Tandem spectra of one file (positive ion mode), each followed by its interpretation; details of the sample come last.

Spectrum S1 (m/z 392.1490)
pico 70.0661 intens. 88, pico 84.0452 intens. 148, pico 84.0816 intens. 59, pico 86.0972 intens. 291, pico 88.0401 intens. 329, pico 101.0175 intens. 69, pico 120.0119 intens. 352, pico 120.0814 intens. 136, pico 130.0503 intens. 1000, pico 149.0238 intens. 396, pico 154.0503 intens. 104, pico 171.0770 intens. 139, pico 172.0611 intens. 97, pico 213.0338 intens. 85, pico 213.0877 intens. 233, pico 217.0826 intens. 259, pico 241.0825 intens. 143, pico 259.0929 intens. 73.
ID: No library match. Tentative formulas, best first: C15H26N3O7S+ (97% of fragment height). Top candidate: [M+H]+ of C15H25N3O7S. If C15H26N3O7S+: peaks explained: 149.0238 C8H5O3+, 130.0503 C5H8NO3+, 120.0119 C3H6NO2S+, 88.0401 C3H6NO2+. Elutes at 10.8 min.

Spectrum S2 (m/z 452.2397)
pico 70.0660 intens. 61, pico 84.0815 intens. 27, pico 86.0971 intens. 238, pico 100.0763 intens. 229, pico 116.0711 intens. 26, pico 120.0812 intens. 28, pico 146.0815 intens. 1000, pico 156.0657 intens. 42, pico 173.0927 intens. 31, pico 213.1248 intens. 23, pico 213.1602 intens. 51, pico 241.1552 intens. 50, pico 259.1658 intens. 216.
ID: Likely formula C22H33N3O7 ([M+H]+, ion C22H34N3O7+). Elutes at 10.7 min.

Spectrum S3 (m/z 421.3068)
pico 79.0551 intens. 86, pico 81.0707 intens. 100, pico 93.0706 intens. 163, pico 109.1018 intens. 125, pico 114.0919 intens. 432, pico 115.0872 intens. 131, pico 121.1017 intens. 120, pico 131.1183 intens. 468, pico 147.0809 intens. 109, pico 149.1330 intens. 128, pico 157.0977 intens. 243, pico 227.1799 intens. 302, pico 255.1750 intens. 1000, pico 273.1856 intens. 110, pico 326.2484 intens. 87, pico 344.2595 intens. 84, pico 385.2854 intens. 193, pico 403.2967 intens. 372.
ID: Tentative composition C24H41N2O4+. This ion alone may not settle the call. Elutes at 12.3 min.

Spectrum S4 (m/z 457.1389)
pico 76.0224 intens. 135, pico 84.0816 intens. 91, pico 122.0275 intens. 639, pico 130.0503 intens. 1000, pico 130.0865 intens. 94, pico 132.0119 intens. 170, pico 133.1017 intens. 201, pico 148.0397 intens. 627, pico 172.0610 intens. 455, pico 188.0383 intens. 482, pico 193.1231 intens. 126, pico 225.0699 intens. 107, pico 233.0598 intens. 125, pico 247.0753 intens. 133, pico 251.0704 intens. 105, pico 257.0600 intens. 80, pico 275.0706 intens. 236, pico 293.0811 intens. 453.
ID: Tentative composition C18H25N4O8S+. This ion alone may not settle the call. Elutes at 10.7 min.

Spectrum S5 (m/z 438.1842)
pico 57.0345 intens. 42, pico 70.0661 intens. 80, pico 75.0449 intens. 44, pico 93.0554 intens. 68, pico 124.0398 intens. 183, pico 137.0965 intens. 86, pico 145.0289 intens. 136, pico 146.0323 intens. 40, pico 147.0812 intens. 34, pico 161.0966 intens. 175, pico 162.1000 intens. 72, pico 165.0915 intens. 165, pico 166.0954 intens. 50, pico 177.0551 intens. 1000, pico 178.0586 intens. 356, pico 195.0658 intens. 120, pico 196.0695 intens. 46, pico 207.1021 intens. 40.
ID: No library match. No confident formula. Small ions: 124.0398 C6H6NO2+, 93.0554 C3H9O3+, 70.0661 C4H8N+. Elutes at 11.5 min.

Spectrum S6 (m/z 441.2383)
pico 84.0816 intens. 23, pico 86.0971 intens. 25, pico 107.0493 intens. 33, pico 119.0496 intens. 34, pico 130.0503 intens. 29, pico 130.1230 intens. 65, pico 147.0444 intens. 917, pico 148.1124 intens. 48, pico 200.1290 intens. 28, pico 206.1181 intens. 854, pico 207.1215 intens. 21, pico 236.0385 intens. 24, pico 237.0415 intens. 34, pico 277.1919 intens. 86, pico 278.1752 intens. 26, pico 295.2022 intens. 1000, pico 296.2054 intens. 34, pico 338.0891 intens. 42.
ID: Main product ions: 295.2022 C16H27N2O3+, 147.0444 C9H7O2+. Likely formula C25H32N2O5 ([M+H]+, ion C25H33N2O5+). Elutes at 11.6 min.

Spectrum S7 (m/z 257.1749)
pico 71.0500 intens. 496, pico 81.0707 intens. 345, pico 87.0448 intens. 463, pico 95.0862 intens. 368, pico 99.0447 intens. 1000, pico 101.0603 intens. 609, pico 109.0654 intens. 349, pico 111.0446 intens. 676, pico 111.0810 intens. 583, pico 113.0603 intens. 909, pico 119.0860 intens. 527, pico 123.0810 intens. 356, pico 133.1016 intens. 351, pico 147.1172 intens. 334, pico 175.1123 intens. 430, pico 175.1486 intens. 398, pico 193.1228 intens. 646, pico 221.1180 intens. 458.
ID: Ion formula C14H25O4+; adduct and structure open. A better scan would help confirm this. Elutes at 11.8 min.

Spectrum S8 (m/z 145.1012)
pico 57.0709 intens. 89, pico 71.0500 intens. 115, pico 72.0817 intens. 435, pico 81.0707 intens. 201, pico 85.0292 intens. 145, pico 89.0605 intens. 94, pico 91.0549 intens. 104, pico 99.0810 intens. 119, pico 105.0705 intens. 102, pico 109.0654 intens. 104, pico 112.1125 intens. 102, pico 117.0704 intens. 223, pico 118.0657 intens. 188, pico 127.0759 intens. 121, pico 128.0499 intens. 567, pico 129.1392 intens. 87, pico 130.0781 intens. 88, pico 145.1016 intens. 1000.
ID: Tentative composition C11H13+. Possibly formed in the source. Some main peaks are unassigned, so the spectrum may be mixed. Elutes at 10.6 min.

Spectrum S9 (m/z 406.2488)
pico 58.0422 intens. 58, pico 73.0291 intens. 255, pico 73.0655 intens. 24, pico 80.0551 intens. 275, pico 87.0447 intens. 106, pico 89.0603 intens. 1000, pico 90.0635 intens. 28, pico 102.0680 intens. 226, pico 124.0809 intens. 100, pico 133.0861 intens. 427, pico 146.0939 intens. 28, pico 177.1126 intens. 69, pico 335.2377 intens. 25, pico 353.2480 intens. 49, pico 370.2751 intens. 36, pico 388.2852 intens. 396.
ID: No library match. No confident formula. Small ions: 89.0603 C4H9O2+, 87.0447 C4H7O2+, 73.0291 C3H5O2+. Elutes at 11.0 min.

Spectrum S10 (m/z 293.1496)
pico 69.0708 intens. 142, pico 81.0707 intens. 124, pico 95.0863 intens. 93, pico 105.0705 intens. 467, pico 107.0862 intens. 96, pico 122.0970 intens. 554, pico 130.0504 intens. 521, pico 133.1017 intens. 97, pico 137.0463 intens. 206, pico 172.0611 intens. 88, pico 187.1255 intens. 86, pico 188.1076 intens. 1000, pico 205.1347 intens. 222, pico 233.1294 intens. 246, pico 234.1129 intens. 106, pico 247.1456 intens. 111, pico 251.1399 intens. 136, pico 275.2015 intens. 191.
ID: Fragment formulas: 188.1076 C12H14NO+, 122.0970 C8H12N+. Tentatively 2-acetamido-5-oxo-5-(2-phenylethylamino)pentanoic acid, CC(=O)NC(CCC(=O)NCCc1ccccc1)C(=O)O or a related isomer (C15H20N2O4, [M+H]+). Elutes at 11.5 min.
Possible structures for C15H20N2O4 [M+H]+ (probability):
2-acetamido-5-oxo-5-(2-phenylethylamino)pentanoic acid, CC(=O)NC(CCC(=O)NCCc1ccccc1)C(=O)O: 0.39
something else: 0.61

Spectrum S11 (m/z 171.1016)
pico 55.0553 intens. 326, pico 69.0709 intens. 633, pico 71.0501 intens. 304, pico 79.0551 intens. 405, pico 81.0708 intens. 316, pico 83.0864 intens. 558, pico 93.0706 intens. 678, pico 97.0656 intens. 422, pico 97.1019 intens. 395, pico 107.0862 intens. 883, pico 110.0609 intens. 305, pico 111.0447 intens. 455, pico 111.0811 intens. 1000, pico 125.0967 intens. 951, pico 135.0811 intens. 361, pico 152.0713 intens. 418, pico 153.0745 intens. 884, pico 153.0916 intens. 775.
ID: Peaks explained: 153.0916 C9H13O2+, 125.0967 C8H13O+, 111.0811 C7H11O+, 107.0862 C8H11+, 93.0706 C7H9+, 69.0709 C5H9+. Likely formula C9H14O3 ([M+H]+, ion C9H15O3+). Elutes at 10.7 min.

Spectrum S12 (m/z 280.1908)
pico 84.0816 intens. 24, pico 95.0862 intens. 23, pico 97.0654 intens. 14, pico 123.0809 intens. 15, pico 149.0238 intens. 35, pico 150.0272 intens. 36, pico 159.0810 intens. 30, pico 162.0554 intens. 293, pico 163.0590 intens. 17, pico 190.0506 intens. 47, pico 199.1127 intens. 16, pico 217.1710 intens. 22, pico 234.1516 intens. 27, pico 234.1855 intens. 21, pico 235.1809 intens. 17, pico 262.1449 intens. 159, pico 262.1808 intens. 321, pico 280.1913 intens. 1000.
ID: Fragment formulas: 262.1808 C16H24NO2+, 234.1855 C15H24NO+, 199.1127 C14H15O+, 149.0238 C8H5O3+, 95.0862 C7H11+, 84.0816 C5H10N+. Tentative composition C16H26NO3+. Elutes at 11.0 min.

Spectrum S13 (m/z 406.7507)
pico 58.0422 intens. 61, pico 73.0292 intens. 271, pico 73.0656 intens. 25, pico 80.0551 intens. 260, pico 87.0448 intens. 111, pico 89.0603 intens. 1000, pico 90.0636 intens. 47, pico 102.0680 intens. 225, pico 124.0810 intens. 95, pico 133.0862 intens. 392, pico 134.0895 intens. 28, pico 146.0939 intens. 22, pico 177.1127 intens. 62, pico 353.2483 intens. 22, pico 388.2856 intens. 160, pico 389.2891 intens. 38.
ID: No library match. No confident formula. Small ions: 89.0603 C4H9O2+, 87.0448 C4H7O2+, 73.0292 C3H5O2+. Elutes at 11.0 min.

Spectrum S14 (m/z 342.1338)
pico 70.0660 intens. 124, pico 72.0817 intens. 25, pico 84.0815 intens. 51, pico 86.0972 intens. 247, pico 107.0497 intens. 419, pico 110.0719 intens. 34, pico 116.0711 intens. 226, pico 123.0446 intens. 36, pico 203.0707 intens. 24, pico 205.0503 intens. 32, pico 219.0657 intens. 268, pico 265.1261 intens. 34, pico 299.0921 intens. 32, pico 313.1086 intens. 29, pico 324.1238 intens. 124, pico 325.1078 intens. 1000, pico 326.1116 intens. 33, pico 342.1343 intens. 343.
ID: Peaks explained: 325.1078 C19H17O5+, 324.1238 C19H18NO4+, 219.0657 C12H11O4+, 116.0711 C5H10NO2+, 107.0497 C7H7O+, 86.0972 C5H12N+. Tentative composition C19H20NO5+. Elutes at 10.6 min.
Possible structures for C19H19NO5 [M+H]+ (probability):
O=C1CC(c2ccc(O)cc2)Oc2cc(O)c(C3CCCN3)c(O)c21: 0.20
NCCc1cc(O)c(O)c2c(=O)cc(CCc3ccc(O)cc3)oc12 (in silico): 0.03
something else: 0.77

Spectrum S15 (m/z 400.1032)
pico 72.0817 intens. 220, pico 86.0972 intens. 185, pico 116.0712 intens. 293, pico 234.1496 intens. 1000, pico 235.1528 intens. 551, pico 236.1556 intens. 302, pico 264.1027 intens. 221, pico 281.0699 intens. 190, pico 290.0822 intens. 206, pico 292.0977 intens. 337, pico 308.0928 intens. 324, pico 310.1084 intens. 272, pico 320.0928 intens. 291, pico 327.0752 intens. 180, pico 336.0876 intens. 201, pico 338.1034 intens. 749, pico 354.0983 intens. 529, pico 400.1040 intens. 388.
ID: Main product ions: 354.0983 C19H16NO6+, 338.1034 C19H16NO5+, 320.0928 C19H14NO4+, 308.0928 C18H14NO4+, 292.0977 C18H14NO3+, 116.0712 C5H10NO2+. Likely formula C20H17NO8 ([M+H]+, ion C20H18NO8+). Elutes at 11.5 min.

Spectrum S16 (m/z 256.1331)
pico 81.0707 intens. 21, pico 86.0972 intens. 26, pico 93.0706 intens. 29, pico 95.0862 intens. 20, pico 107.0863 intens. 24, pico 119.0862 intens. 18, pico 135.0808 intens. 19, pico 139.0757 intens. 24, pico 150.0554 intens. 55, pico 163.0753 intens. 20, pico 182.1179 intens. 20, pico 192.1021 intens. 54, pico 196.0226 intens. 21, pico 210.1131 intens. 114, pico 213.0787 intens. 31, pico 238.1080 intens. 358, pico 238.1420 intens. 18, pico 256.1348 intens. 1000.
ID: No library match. No confident formula. Small ions: 107.0863 C8H11+, 95.0862 C7H11+, 93.0706 C7H9+, 86.0972 C5H12N+, 81.0707 C6H9+. Elutes at 10.8 min.

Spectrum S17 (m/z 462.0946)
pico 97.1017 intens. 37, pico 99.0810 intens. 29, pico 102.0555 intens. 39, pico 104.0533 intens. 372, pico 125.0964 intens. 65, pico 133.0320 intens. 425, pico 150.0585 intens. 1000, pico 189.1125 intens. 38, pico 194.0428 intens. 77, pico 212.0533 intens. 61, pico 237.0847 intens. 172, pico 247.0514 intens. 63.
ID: Likely formula C18H21N3O8S ([M+Na]+, ion C18H21N3NaO8S+). This ion alone may not settle the call. Elutes at 10.7 min.

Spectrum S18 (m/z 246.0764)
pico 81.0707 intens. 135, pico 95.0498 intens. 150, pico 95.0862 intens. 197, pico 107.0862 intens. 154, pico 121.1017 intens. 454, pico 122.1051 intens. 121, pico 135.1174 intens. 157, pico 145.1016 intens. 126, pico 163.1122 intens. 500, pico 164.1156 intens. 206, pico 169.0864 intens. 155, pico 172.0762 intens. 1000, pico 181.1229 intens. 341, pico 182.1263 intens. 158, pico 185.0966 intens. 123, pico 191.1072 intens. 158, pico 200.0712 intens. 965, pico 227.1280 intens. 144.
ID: Fragment formulas: 200.0712 C12H10NO2+, 172.0762 C11H10NO+, 95.0498 C6H7O+. Likely formula C13H11NO4 ([M+H]+, ion C13H12NO4+). Elutes at 11.8 min.

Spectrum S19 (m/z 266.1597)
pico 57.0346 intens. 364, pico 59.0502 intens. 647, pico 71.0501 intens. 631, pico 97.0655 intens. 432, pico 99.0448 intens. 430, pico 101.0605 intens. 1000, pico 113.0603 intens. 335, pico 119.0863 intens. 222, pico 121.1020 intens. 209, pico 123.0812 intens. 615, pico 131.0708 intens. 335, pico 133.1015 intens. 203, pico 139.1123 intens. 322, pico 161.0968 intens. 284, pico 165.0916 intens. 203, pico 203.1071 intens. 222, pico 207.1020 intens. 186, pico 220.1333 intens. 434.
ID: Fragments: 101.0605 C5H9O2+, 71.0501 C4H7O+, 59.0502 C3H7O+. Likely formula C11H20O6 ([M+NH4]+, ion C11H24NO6+). Elutes at 11.5 min.

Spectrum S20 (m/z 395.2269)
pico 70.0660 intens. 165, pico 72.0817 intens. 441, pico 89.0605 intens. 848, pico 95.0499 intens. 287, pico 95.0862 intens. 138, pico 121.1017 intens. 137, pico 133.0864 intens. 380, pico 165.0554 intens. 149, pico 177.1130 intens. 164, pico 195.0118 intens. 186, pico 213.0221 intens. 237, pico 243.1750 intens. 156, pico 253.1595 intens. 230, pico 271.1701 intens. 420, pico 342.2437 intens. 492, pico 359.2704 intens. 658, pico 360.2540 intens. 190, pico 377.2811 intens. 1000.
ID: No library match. No confident formula. Small ions: 95.0862 C7H11+, 95.0499 C6H7O+, 89.0605 C4H9O2+, 72.0817 C4H10N+, 70.0660 C4H8N+. Elutes at 10.9 min.

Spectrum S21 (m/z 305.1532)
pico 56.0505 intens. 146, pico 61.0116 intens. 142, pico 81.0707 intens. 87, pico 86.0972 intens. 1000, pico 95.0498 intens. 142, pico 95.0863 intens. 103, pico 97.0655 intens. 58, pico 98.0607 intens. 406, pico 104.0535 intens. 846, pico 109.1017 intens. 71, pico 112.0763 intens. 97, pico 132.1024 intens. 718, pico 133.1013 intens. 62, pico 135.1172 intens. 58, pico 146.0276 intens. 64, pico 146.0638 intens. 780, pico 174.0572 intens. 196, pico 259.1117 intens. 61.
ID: Fragment formulas: 104.0535 C4H10NS+, 86.0972 C5H12N+. Tentatively N-acetyl-methionyl-leucine, CSCCC(NC(C)=O)C(=O)NC(CC(C)C)C(=O)O or a related isomer (C13H24N2O4S, [M+H]+). Likely class: Carboxylic acids and derivatives. Elutes at 11.6 min.
Possible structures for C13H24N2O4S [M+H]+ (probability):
N-acetyl-methionyl-leucine, CSCCC(NC(C)=O)C(=O)NC(CC(C)C)C(=O)O: 0.24
N-acetyl-methionyl-isoleucine, CCC(C)C(NC(=O)C(CCSC)NC(C)=O)C(=O)O: 0.10
something else: 0.66

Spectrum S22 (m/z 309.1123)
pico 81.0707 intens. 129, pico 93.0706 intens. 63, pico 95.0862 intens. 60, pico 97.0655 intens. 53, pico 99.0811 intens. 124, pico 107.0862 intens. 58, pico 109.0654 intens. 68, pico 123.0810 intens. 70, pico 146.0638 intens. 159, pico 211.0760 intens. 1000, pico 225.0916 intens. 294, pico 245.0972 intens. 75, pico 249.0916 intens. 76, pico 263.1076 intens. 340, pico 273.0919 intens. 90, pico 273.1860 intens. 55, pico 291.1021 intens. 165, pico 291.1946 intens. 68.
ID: Fragment formulas: 263.1076 C18H15O2+, 211.0760 C14H11O2+. Tentative composition C19H17O4+. Elutes at 10.9 min.
Possible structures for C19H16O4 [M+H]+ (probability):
O=C1C=Cc2ccc(O)c(c2)-c2cc(ccc2O)CCC(=O)C1 (in silico): 0.07
O=C1C=CC(=O)Cc2ccc(O)c(c2)-c2cc(ccc2O)CC1 (in silico): 0.04
something else: 0.89

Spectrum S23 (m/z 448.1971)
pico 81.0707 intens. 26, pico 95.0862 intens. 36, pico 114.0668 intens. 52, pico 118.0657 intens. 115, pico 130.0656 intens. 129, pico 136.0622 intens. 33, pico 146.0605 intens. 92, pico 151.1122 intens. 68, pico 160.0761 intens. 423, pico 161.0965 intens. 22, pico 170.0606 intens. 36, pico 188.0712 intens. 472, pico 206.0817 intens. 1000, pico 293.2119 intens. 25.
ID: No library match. Tentative formulas, best first: C23H30NO8+ (88% of fragment height). Top candidate: [M+NH4]+ of C23H26O8. If C23H30NO8+: peaks explained: 206.0817 C11H12NO3+, 188.0712 C11H10NO2+. Elutes at 11.5 min.

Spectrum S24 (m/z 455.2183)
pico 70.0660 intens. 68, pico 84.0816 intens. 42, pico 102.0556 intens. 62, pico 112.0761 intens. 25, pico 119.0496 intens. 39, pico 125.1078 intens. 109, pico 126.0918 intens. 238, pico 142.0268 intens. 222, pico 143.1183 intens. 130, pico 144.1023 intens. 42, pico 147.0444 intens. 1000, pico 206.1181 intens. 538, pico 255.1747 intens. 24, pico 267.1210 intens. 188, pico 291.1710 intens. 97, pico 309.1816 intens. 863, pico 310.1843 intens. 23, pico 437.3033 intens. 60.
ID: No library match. Tentative formulas, best first: C25H31N2O6+ (86% of fragment height). Top candidate: [M+H]+ of C25H30N2O6. If C25H31N2O6+: assigned ions: 309.1816 C16H25N2O4+, 206.1181 C12H16NO2+, 147.0444 C9H7O2+, 126.0918 C7H12NO+. Elutes at 11.8 min.

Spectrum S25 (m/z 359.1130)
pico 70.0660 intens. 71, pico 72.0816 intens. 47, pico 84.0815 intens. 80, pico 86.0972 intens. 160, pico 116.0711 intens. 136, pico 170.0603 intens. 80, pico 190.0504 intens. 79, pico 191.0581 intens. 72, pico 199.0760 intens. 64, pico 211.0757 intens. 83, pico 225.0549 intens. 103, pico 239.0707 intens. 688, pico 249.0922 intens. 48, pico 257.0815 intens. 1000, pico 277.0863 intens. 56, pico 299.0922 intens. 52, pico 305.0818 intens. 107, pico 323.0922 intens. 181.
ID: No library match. Tentative formulas, best first: C11H23N2O9S+ (100% of fragment height). Losses from the precursor: 2 H2O to 323.0922, 3 H2O to 305.0818. Small ions: 116.0711 C5H10NO2+, 86.0972 C5H12N+, 84.0815 C5H10N+, 70.0660 C4H8N+. Elutes at 10.7 min.

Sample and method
Sample origin: Mus musculus
Mass spectrometer: Q-Exactive
Study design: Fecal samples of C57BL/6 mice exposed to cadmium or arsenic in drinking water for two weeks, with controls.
This injection: medium: drinking water; time: 2 weeks exposure; method: nanoLC Q-Exactive positive DDA; material: feces; strain: C57BL/6
Project: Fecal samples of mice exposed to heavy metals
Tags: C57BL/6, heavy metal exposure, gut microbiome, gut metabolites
